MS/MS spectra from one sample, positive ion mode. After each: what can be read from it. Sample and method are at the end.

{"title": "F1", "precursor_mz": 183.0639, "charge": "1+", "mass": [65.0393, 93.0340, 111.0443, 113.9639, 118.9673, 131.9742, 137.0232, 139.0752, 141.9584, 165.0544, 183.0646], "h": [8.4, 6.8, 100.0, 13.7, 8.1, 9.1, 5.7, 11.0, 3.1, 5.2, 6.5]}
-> Precursor loses CO2 to 139.0752. Low-mass fragments fit 137.0232 C7H5O3+, 111.0443 C6H7O2+, 93.0340 C6H5O+. Elutes at 167 s.

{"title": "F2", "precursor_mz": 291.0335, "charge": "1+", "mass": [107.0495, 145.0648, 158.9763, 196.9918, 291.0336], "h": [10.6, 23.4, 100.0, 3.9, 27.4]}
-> Tentative composition C16H13Cl2O+. Elutes at 189 s.
Assigned peaks: 107.0495 C7H7O+ (loss of C9H6Cl2) | 145.0648 C10H9O+ (loss of C6H4Cl2) | 158.9763 C7H5Cl2+ (loss of C9H8O) | 291.0336 C16H13Cl2O+ precursor

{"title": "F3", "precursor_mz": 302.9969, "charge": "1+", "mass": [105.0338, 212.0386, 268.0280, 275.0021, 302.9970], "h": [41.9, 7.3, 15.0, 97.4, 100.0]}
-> Ion C16H9Cl2O2+, likely [M+H]+ of C16H8Cl2O2; structure open. Elutes at 262 s.
Structure candidates for C16H8Cl2O2 [M+H]+, most likely first: 2-(3,4-dichlorophenyl)naphthalene-1,4-dione, O=C1C=C(c2ccc(Cl)c(Cl)c2)C(=O)c2ccccc21 (8%) | O=C1C=C(c2ccc(Cl)cc2Cl)C(=O)c2ccccc21 (in silico) (5%) | 2-(2,5-dichlorophenyl)naphthalene-1,4-dione, O=C1C=C(c2cc(Cl)ccc2Cl)C(=O)c2ccccc21 (4%) | O=C1C=C(c2c(Cl)cccc2Cl)C(=O)c2ccccc21 (in silico) (3%) | O=C1C=C(c2cccc(Cl)c2Cl)C(=O)c2ccccc21 (in silico) (3%) | not listed (77%)
Assigned peaks: 105.0338 C7H5O+ (loss of C9H4Cl2O) | 275.0021 C15H9Cl2O+ (loss of CO) | 302.9970 C16H9Cl2O2+ precursor

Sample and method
Source: Homo sapiens
MS platform: Q Exactive
Study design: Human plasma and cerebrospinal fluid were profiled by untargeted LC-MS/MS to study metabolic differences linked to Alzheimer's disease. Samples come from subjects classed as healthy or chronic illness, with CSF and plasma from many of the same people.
Sample: method: C18 reverse phase, positive mode, Q Exactive; clinical group: Alzheimer's disease or chronic illness; material: blood plasma; extract: methanol-water (4:1)
Dataset: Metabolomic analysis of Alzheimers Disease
Tags: Alzheimer's, Plasma, CSF
